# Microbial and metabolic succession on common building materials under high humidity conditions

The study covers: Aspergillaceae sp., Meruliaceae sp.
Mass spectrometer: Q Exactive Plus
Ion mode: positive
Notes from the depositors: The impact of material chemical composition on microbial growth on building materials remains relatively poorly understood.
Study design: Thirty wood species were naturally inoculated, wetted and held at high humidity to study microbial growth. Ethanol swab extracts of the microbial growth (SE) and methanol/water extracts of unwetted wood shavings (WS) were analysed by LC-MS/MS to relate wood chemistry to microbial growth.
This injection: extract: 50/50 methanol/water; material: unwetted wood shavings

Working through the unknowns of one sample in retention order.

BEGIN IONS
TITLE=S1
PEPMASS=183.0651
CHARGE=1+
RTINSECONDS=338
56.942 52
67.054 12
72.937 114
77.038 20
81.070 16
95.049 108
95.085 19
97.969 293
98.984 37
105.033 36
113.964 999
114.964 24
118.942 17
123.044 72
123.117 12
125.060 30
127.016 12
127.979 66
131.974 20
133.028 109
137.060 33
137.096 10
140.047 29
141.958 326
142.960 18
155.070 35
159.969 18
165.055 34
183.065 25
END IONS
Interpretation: Ion C9H11O4+, likely [M+H]+ of C9H10O4; structure open. Much of the strong signal is not assigned to this ion.

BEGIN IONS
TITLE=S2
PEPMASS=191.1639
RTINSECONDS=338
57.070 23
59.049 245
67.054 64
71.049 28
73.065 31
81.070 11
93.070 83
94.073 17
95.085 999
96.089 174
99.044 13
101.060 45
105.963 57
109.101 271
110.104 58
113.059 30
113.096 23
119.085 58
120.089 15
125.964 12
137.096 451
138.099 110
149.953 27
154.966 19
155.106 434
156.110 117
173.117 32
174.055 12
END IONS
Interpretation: Tentative composition C10H23O3+. Estimated probability 0.77.
Annotated peaks: 109.101: C8H13+ loss of C2H10O3 | 101.060: C5H9O2+ loss of C5H14O | 95.085: C7H11+ loss of C3H12O3 | 93.070: C7H9+ loss of C3H14O3 | 67.054: C5H7+ | 59.049: C3H7O+

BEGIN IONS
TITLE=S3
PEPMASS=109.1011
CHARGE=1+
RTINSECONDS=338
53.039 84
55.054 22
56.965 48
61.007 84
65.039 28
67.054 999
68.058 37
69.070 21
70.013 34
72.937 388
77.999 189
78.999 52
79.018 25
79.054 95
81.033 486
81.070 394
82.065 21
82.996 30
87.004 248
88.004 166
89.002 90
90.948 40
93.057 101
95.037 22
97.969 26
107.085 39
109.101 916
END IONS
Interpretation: Tentative composition C8H13+. Possibly formed in the source.

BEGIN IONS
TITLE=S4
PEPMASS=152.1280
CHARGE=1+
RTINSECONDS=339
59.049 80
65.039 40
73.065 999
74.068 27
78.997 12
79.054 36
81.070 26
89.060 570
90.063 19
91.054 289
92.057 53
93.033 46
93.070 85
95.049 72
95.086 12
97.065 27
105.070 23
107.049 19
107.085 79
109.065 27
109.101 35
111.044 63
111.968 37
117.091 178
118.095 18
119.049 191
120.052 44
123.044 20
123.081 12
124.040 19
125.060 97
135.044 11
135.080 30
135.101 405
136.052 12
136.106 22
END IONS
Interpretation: Tentatively 2-(2-Ethoxyethoxy)ethanol, CCOCCOCCO (C6H14O3, [M+NH4]+). Class: Organooxygen compounds. Estimated probability 0.53.
Annotated peaks: 135.101: C6H15O3+ loss of NH3 | 117.091: C6H13O2+ loss of H2O + NH3 | 89.060: C4H9O2+ loss of C2H9NO | 73.065: C4H9O+ loss of C2H9NO2 | 59.049: C3H7O+ loss of C3H11NO2
Chance of each structure for C6H14O3 [M+NH4]+: 2-(2-Ethoxyethoxy)ethanol, CCOCCOCCO (53%) | not listed (47%)

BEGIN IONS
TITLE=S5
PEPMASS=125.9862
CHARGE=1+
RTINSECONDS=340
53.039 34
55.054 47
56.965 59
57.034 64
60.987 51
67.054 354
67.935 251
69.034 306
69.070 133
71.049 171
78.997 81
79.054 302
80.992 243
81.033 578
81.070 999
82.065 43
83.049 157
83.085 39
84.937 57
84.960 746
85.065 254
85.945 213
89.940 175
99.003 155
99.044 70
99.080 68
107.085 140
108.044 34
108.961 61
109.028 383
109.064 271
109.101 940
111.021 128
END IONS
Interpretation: No confident formula. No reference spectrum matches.

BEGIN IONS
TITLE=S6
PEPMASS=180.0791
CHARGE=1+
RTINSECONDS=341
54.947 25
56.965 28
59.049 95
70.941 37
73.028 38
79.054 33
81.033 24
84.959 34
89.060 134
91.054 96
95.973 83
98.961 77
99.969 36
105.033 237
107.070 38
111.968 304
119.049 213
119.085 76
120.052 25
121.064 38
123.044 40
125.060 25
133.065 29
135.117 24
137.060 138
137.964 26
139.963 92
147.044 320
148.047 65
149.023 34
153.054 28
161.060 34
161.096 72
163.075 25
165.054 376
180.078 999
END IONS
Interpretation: Small ions: 125.060 C7H9O2+, 119.085 C9H11+, 107.070 C4H11O3+, 91.054 C7H7+, 89.060 C4H9O2+, 79.054 C6H7+, 73.028 C3H5O2+, 59.049 C3H7O+. Possible markers: 91.054 (benzyl or tropylium), 89.060 (polyethylene glycol unit). No confident formula. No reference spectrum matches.

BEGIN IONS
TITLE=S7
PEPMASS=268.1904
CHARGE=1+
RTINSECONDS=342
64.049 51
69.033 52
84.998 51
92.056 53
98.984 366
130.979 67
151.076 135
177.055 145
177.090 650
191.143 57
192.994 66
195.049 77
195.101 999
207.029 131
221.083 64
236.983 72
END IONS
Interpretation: The ion is C15H26NO3+. Much of the strong signal is not assigned to this ion.

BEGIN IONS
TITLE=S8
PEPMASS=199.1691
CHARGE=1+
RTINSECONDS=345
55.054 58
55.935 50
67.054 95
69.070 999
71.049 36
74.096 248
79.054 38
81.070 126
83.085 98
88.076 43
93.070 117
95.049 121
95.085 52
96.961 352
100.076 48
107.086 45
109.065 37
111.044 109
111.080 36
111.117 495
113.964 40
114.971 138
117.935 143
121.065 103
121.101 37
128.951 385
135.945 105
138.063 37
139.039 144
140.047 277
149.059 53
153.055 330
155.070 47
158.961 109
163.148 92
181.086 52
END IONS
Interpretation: Ion C12H23O2+, likely [M+H]+ of C12H22O2; structure open. Much of the strong signal is not assigned to this ion.

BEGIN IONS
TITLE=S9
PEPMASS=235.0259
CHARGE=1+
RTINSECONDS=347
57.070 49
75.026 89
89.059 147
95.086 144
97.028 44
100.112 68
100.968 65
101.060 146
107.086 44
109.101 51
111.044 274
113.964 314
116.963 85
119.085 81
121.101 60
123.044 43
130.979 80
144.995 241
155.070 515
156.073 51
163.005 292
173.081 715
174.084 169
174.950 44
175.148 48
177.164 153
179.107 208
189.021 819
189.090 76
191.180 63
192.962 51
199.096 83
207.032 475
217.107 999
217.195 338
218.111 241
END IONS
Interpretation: Precursor loses CO to 207.032, CH2O2 to 189.021, SO3 to 155.070. Small ions: 155.070 C8H11O3+, 111.044 C6H7O2+, 101.060 C5H9O2+, 95.086 C7H11+, 89.059 C4H9O2+. No confident formula. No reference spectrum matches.

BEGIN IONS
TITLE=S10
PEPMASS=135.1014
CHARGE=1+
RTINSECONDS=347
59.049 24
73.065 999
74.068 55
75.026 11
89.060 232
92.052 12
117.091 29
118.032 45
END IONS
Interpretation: [M+H]+ of C6H14O3, probably 2-(2-Ethoxyethoxy)ethanol, CCOCCOCCO. Class: Organooxygen compounds. Estimated probability 0.80.
Annotated peaks: 89.060: C4H9O2+ loss of C2H6O | 73.065: C4H9O+ (*CCOCC)
Chance of each structure for C6H14O3 [M+H]+: 2-(2-Ethoxyethoxy)ethanol, CCOCCOCCO (80%) | not listed (20%)

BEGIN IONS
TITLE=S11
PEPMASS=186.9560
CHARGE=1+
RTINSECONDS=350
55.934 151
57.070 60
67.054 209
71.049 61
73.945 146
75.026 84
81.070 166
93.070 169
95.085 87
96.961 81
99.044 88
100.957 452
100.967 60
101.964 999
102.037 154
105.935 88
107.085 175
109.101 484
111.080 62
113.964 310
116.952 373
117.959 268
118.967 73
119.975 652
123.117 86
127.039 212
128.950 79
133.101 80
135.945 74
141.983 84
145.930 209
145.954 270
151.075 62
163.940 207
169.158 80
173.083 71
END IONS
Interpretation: Likely inorganic or metal-containing ion. Estimated probability 0.80.

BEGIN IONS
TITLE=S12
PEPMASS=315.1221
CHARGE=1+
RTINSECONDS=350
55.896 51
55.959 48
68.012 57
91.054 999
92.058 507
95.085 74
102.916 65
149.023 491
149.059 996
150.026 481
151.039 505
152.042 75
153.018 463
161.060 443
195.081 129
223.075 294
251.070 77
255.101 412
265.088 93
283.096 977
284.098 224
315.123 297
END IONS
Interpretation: Ion C18H19O5+, likely [M+H]+ of C18H18O5; structure open. Estimated probability 0.73.
Annotated peaks: 315.123: precursor | 283.096: C17H15O4+ loss of CH4O | 255.101: C16H15O3+ loss of C2H4O2 | 251.070: C16H11O3+ loss of C2H8O2 | 223.075: C15H11O2+ loss of C3H8O3 | 195.081: C14H11O+ | 161.060: C10H9O2+ | 153.018: C7H5O4+ | 151.039: C8H7O3+ | 149.059: C9H9O2+ | 149.023: C8H5O3+ | 95.085: C7H11+ | 91.054: C7H7+

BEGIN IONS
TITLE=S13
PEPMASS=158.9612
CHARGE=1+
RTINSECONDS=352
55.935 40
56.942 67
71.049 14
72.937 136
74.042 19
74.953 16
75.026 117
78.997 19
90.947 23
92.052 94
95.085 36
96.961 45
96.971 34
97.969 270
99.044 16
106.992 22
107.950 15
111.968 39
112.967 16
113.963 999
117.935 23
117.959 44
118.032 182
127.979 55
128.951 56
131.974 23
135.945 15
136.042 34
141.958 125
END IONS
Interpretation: Likely inorganic or metal-containing ion. Estimated probability 0.80.

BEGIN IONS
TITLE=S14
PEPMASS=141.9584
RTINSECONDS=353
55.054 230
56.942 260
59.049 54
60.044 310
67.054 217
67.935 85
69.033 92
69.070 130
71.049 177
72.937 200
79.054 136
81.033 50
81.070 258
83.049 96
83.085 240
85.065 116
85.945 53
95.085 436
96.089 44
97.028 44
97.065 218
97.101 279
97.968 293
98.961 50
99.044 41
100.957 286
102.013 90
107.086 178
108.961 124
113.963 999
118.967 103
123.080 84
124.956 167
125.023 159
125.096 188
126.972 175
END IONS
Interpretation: Likely iron adduct ion: FeC3H4NO2+. Estimated probability 0.97.

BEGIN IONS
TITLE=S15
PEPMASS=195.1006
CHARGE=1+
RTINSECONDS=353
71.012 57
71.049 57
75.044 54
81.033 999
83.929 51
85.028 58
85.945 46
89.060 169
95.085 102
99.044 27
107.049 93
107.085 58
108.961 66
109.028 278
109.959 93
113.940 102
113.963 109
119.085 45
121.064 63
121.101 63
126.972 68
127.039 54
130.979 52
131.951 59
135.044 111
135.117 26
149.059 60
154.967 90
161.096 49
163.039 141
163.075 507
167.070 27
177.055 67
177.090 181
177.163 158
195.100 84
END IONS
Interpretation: Ion C11H15O3+, likely [M+H]+ of C11H14O3; structure open. Estimated probability 0.80.
Annotated peaks: 195.100: precursor | 177.090: C11H13O2+ loss of H2O | 163.075: C10H11O2+ loss of CH4O | 149.059: C9H9O2+ loss of C2H6O | 135.044: C8H7O2+ loss of C3H8O | 127.039: C6H7O3+ loss of C5H8 | 121.101: C9H13+ loss of C2H2O3 | 121.064: C8H9O+ loss of C3H6O2 | 119.085: C9H11+ loss of C2H4O3 | 109.028: C6H5O2+ loss of C5H10O | 107.085: C8H11+ loss of C3H4O3 | 107.049: C7H7O+ loss of C4H8O2 | 95.085: C7H11+ | 85.028: C4H5O2+ | 81.033: C5H5O+ | 75.044: C3H7O2+ | 71.049: C4H7O+ | 71.012: C3H3O2+

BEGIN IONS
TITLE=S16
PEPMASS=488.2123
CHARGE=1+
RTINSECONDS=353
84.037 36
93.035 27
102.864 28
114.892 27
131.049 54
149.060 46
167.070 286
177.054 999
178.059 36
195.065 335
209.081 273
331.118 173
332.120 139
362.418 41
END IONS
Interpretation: Ion C22H34NO11+, likely [M+NH4]+ of C22H30O11; structure open. Estimated probability 0.87.
Annotated peaks: 209.081: C11H13O4+ | 195.065: C10H11O4+ | 177.054: C10H9O3+ | 167.070: C9H11O3+ | 149.060: C9H9O2+ | 131.049: C9H7O+
